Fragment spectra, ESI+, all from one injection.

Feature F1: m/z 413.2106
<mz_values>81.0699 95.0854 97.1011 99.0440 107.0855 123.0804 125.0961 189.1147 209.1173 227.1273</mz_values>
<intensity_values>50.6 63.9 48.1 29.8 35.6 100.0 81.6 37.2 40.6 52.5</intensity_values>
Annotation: Best ion formula, uncertain: C19H34NaO8+. A better scan would help confirm this. Confidence 0.62. RT 3.7 min.
Peak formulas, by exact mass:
81.0699 C6H9+
95.0854 C7H11+
97.1011 C7H13+
99.0440 C5H7O2+
107.0855 C8H11+
209.1173 C12H17O3+

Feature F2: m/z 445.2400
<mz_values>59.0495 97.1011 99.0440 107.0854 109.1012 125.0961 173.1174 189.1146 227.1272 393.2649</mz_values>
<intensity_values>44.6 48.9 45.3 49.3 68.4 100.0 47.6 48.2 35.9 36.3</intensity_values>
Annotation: Best ion formula, uncertain: C22H37O9+. A better scan would help confirm this. Confidence 0.79. RT 3.7 min.
Peak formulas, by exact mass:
59.0495 C3H7O+
97.1011 C7H13+
99.0440 C5H7O2+
107.0854 C8H11+
109.1012 C8H13+
173.1174 C9H17O3+
227.1272 C12H19O4+

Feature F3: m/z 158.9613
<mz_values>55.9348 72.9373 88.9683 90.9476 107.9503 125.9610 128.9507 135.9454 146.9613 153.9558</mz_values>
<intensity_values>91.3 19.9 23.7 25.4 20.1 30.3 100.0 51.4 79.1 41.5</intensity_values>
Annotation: Reads as inorganic or metal-containing ion. Confidence 0.80. RT 3.7 min.

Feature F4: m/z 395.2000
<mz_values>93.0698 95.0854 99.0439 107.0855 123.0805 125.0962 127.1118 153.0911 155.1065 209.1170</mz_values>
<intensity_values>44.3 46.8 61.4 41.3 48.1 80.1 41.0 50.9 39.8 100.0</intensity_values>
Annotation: Ranked ion formulas (unconfirmed): C20H31N2O4S+ (score 0.12, explains 100%). Low-mass fragments fit 107.0855 C8H11+, 95.0854 C7H11+, 93.0698 C7H9+. RT 3.7 min.

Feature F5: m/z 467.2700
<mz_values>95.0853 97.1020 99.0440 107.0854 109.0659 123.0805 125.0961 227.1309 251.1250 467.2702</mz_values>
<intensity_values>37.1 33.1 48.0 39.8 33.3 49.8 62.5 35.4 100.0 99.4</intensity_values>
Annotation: Low-mass fragments fit 109.0659 C7H9O+, 107.0854 C8H11+, 97.1020 C7H13+, 95.0853 C7H11+. RT 3.7 min.

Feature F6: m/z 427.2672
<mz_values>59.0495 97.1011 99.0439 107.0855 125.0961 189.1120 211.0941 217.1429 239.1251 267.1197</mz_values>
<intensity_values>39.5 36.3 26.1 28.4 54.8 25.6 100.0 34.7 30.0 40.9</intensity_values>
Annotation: Low-mass fragments fit 107.0855 C8H11+, 97.1011 C7H13+, 59.0495 C3H7O+. RT 3.7 min.

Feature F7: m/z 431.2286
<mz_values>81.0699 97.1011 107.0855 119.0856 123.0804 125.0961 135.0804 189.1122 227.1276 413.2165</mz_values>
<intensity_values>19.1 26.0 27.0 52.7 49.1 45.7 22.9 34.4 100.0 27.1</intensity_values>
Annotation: Best ion formula, uncertain: C21H35O9+. RT 3.7 min.
Peak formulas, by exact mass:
81.0699 C6H9+
97.1011 C7H13+
107.0855 C8H11+
119.0856 C9H11+
189.1122 C9H17O4+
227.1276 C12H19O4+
413.2165 C21H33O8+ (loss of H2O)

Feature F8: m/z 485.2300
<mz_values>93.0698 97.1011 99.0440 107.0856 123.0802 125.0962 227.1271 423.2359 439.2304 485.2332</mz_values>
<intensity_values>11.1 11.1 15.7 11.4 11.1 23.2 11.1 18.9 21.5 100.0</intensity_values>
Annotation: Best ion formula, uncertain: C22H38NaO10+. RT 3.7 min.
Peak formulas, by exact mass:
93.0698 C7H9+
97.1011 C7H13+
99.0440 C5H7O2+
107.0856 C8H11+
423.2359 C21H36NaO7+ (loss of CH2O3)
439.2304 C21H36NaO8+ (loss of CH2O2)
485.2332 C22H38NaO10+ precursor

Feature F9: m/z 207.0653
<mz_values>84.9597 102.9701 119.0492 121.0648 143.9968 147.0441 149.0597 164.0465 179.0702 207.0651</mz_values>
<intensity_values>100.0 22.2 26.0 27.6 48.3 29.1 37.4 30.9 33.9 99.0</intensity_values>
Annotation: Best ion formula, uncertain: C11H11O4+. Confidence 0.81. RT 3.7 min.
Peak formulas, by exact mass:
119.0492 C8H7O+ (loss of C3H4O3)
121.0648 C8H9O+ (loss of C3H2O3)
147.0441 C9H7O2+ (loss of C2H4O2)
149.0597 C9H9O2+ (loss of C2H2O2)
179.0702 C10H11O3+ (loss of CO)
207.0651 C11H11O4+ precursor

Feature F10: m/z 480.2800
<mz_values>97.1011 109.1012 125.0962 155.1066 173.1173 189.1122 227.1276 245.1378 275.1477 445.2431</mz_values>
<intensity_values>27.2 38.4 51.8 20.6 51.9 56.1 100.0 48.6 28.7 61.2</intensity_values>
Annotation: Best ion formula, uncertain: C22H42NO10+. RT 3.7 min.
Peak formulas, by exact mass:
97.1011 C7H13+
109.1012 C8H13+
155.1066 C9H15O2+
173.1173 C9H17O3+
189.1122 C9H17O4+
227.1276 C12H19O4+
245.1378 C12H21O5+
275.1477 C13H23O6+
445.2431 C22H37O9+ (loss of H2O + NH3)

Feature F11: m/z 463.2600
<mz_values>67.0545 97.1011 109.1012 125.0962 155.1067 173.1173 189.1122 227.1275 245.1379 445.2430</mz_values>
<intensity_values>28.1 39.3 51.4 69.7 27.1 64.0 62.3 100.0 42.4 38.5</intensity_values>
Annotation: Low-mass fragments fit 109.1012 C8H13+, 97.1011 C7H13+, 67.0545 C5H7+. RT 3.7 min.

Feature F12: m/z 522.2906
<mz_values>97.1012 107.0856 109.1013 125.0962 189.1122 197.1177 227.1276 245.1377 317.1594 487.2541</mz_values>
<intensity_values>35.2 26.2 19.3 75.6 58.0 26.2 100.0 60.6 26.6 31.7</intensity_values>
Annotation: Best ion formula, uncertain: C24H44NO11+. RT 3.7 min.
Peak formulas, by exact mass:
97.1012 C7H13+
107.0856 C8H11+
109.1013 C8H13+
189.1122 C9H17O4+
197.1177 C11H17O3+
227.1276 C12H19O4+
245.1377 C12H21O5+
317.1594 C15H25O7+
487.2541 C24H39O10+ (loss of H2O + NH3)

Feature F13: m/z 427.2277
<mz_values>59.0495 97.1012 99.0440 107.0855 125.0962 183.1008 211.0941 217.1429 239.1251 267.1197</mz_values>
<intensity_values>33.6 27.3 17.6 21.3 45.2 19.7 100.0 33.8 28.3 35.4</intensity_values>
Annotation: Best ion formula, uncertain: C20H36NaO8+. RT 3.7 min.
Peak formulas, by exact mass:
59.0495 C3H7O+
97.1012 C7H13+
99.0440 C5H7O2+
107.0855 C8H11+
183.1008 C10H15O3+
211.0941 C9H16NaO4+
217.1429 C11H21O4+
239.1251 C11H20NaO4+
267.1197 C12H20NaO5+

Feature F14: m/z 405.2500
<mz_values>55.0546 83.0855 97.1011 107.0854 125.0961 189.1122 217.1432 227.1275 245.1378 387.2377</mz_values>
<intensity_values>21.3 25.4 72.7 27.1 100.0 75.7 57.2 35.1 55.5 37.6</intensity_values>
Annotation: Best ion formula, uncertain: C20H37O8+. RT 3.7 min.
Peak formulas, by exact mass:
55.0546 C4H7+
83.0855 C6H11+
97.1011 C7H13+
107.0854 C8H11+
189.1122 C9H17O4+
217.1432 C11H21O4+
227.1275 C12H19O4+
245.1378 C12H21O5+
387.2377 C20H35O7+ (loss of H2O)

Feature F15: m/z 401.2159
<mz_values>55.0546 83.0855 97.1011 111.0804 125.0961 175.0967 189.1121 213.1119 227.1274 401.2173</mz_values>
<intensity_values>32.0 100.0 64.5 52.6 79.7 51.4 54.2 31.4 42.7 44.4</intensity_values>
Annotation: Best ion formula, uncertain: C20H33O8+. Confidence 0.70. RT 3.7 min.
Peak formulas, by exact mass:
55.0546 C4H7+
83.0855 C6H11+
97.1011 C7H13+
111.0804 C7H11O+
175.0967 C8H15O4+
189.1121 C9H17O4+
213.1119 C11H17O4+
227.1274 C12H19O4+
401.2173 C20H33O8+ precursor

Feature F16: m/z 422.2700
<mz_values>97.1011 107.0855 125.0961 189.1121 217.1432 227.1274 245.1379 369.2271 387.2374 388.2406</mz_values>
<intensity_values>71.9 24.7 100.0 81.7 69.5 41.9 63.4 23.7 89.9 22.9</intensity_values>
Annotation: Best ion formula, uncertain: C20H40NO8+. RT 3.7 min.
Peak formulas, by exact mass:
97.1011 C7H13+
107.0855 C8H11+
189.1121 C9H17O4+
217.1432 C11H21O4+
227.1274 C12H19O4+
245.1379 C12H21O5+
369.2271 C20H33O6+ (loss of 2 H2O + NH3)
387.2374 C20H35O7+ (loss of H2O + NH3)

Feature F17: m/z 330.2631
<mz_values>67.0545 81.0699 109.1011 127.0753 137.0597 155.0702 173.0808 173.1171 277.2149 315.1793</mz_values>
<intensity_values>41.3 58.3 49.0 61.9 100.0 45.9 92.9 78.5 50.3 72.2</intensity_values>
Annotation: Ion C18H36NO4+, likely [M+NH4]+ of C18H32O4; structure open. Confidence 0.75. RT 3.8 min.
Peak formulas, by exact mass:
67.0545 C5H7+
81.0699 C6H9+
109.1011 C8H13+
127.0753 C7H11O2+
137.0597 C8H9O2+
155.0702 C8H11O3+
173.0808 C8H13O4+
173.1171 C9H17O3+
277.2149 C18H29O2+ (loss of 2 H2O + NH3)

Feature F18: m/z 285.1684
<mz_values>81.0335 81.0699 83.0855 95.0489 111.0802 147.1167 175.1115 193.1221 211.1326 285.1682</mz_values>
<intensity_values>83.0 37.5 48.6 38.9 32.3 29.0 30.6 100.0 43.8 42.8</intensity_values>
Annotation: Ion C15H25O5+, likely [M+H]+ of C15H24O5; structure open. Confidence 0.71. RT 3.8 min.
Peak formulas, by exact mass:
81.0335 C5H5O+
81.0699 C6H9+
83.0855 C6H11+
95.0489 C6H7O+
111.0802 C7H11O+
147.1167 C11H15+
175.1115 C12H15O+
193.1221 C12H17O2+ (loss of C3H8O3)
211.1326 C12H19O3+ (loss of C3H6O2)
285.1682 C15H25O5+ precursor
Ranked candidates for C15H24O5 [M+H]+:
O=C(CCCCCCCc1ccco1)OCC(O)CO (in silico): 0.11
CCC=CCC1C(=O)CCC1CC(=O)OCC(O)CO: 0.10
other: 0.79

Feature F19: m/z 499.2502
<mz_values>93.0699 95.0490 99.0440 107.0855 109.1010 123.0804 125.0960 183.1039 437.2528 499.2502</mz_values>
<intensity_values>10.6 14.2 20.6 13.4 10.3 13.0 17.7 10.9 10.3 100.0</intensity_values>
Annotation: Best ion formula, uncertain: C23H40NaO10+. RT 3.8 min.
Peak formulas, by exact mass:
93.0699 C7H9+
95.0490 C6H7O+
99.0440 C5H7O2+
107.0855 C8H11+
109.1010 C8H13+
437.2528 C22H38NaO7+ (loss of CH2O3)
499.2502 C23H40NaO10+ precursor

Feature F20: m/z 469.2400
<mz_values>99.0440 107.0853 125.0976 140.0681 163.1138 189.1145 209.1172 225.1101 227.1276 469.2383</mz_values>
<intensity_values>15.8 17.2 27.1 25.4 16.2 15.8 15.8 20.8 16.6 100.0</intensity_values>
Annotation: Low-mass fragments fit 107.0853 C8H11+. RT 3.8 min.

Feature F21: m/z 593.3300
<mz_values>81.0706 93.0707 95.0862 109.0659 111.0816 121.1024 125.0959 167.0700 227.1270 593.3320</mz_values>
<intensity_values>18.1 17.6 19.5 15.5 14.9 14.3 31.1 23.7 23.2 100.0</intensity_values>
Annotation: Best ion formula, uncertain: C33H45N4O6+. Likely class: Tetrapyrroles and derivatives. A better scan would help confirm this. Confidence 0.84. RT 3.8 min.
Peak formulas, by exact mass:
81.0706 C6H9+
93.0707 C7H9+
95.0862 C7H11+
109.0659 C7H9O+
111.0816 C7H11O+
167.0700 C9H11O3+
593.3320 C33H45N4O6+ precursor
Ranked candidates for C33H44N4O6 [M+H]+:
CCC1=C(C)C(Cc2[nH]c(C=C3N=C(CC4NC(=O)C(C)C4CC)C(C)=C3CCC(=O)O)c(CCC(=O)O)c2C)NC1=O (in silico): 0.11
other: 0.89

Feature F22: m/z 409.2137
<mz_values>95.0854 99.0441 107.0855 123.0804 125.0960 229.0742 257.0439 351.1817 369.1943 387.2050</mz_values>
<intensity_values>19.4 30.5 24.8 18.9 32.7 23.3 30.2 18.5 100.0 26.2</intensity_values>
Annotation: Low-mass fragments fit 107.0855 C8H11+, 95.0854 C7H11+. RT 3.8 min.

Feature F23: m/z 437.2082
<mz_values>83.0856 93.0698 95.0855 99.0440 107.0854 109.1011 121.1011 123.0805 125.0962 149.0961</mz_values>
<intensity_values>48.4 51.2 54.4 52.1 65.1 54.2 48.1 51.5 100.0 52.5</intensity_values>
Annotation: Ranked ion formulas (unconfirmed): C25H29N2O5+ (score 0.11, explains 96%). Low-mass fragments fit 109.1011 C8H13+, 107.0854 C8H11+, 95.0855 C7H11+, 93.0698 C7H9+, 83.0856 C6H11+. RT 3.8 min.

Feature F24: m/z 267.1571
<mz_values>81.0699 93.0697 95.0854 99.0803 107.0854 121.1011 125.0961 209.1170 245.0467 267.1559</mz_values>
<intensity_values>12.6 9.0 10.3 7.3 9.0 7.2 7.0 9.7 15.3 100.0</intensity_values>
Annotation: Low-mass fragments fit 107.0854 C8H11+, 95.0854 C7H11+, 93.0697 C7H9+, 81.0699 C6H9+. RT 3.8 min.

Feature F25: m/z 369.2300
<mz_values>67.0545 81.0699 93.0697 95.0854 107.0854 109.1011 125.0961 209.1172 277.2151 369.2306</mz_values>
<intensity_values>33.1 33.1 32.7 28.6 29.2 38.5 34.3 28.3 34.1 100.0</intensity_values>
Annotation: Best ion formula, uncertain: C20H33O6+. Another ion of the same compound would help confirm this. Confidence 0.82. RT 3.8 min.
Peak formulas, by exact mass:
67.0545 C5H7+
81.0699 C6H9+
93.0697 C7H9+
95.0854 C7H11+
107.0854 C8H11+
109.1011 C8H13+
209.1172 C12H17O3+
277.2151 C18H29O2+ (loss of C2H4O4)
369.2306 C20H33O6+ precursor

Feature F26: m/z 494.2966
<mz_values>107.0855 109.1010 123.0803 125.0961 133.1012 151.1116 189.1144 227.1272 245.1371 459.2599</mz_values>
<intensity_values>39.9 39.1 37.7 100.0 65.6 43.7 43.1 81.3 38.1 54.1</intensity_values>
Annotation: Best ion formula, uncertain: C23H44NO10+. Another ion of the same compound would help confirm this. Confidence 0.75. RT 3.8 min.
Peak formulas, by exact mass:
107.0855 C8H11+
109.1010 C8H13+
133.1012 C10H13+
151.1116 C10H15O+
227.1272 C12H19O4+
245.1371 C12H21O5+
459.2599 C23H39O9+ (loss of H2O + NH3)

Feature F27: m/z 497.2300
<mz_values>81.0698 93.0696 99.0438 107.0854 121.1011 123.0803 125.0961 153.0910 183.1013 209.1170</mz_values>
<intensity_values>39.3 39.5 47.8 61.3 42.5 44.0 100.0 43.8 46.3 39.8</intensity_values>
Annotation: Best ion formula, uncertain: C23H38NaO10+. Another ion of the same compound would help confirm this. Confidence 0.59. RT 3.8 min.
Peak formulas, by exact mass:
81.0698 C6H9+
93.0696 C7H9+
99.0438 C5H7O2+
107.0854 C8H11+
153.0910 C9H13O2+
183.1013 C10H15O3+
209.1170 C12H17O3+

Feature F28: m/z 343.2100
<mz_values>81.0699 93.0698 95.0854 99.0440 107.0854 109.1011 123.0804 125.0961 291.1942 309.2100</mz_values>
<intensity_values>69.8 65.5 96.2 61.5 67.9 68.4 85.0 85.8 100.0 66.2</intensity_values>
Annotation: Best ion formula, uncertain: C18H31O6+. Confidence 0.56. RT 3.8 min.
Peak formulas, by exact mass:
81.0699 C6H9+
93.0698 C7H9+
95.0854 C7H11+
99.0440 C5H7O2+
107.0854 C8H11+
109.1011 C8H13+

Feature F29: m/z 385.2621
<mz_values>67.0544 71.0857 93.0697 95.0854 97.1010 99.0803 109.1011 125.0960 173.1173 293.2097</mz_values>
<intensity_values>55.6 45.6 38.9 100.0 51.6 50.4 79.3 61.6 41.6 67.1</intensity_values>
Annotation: Best ion formula, uncertain: C21H37O6+. Confidence 0.56. RT 3.8 min.
Peak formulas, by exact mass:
67.0544 C5H7+
71.0857 C5H11+
93.0697 C7H9+
95.0854 C7H11+
97.1010 C7H13+
99.0803 C6H11O+
109.1011 C8H13+
173.1173 C9H17O3+
293.2097 C18H29O3+ (loss of C3H8O3)

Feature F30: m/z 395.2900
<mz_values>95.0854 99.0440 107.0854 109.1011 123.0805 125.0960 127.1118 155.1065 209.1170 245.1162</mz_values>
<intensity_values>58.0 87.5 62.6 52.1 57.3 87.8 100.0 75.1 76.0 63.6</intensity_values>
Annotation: Ranked ion formulas (unconfirmed): C22H39N2O4+ (score 0.32, explains 95%). Low-mass fragments fit 109.1011 C8H13+, 107.0854 C8H11+, 95.0854 C7H11+. RT 3.8 min.

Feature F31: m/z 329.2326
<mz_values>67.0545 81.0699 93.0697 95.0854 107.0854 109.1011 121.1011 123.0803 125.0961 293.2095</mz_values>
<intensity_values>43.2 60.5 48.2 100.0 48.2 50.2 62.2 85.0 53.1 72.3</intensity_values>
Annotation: A weak lead: FA 18:1;O4, C18H34O6, [M+H-H2O]+. Confidence 0.58. RT 3.8 min.
Peak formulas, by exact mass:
67.0545 C5H7+
81.0699 C6H9+
93.0697 C7H9+
95.0854 C7H11+
107.0854 C8H11+
109.1011 C8H13+
293.2095 C18H29O3+ (loss of 2 H2O)

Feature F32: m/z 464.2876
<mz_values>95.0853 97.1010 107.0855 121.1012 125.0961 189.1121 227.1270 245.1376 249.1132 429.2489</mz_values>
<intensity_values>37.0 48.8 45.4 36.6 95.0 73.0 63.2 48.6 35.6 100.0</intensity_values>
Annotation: Ranked ion formulas (unconfirmed): C22H42NO9+ (score 0.12, explains 91%). Losses from the precursor: H2O + NH3 to 429.2489. Low-mass fragments fit 107.0855 C8H11+, 97.1010 C7H13+, 95.0853 C7H11+. RT 3.8 min.

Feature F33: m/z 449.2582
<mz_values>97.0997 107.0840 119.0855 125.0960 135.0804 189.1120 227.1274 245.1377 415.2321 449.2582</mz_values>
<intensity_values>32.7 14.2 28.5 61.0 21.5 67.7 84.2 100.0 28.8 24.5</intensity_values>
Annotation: Low-mass fragments fit 119.0855 C9H11+, 97.0997 C7H13+. RT 3.8 min.

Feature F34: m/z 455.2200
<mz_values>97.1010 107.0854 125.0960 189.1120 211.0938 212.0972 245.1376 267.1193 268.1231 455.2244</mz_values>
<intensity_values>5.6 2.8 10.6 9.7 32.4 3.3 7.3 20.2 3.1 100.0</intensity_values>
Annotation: Best ion formula, uncertain: C21H36NaO9+. RT 3.8 min.
Peak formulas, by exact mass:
97.1010 C7H13+
107.0854 C8H11+
189.1120 C9H17O4+
211.0938 C9H16NaO4+
267.1193 C12H20NaO5+
455.2244 C21H36NaO9+ precursor

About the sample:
Source: Homo sapiens
Acquired on: Q Exactive
Preparation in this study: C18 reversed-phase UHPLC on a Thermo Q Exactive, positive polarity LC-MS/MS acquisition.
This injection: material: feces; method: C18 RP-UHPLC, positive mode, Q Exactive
Project: ONR HumanStudy
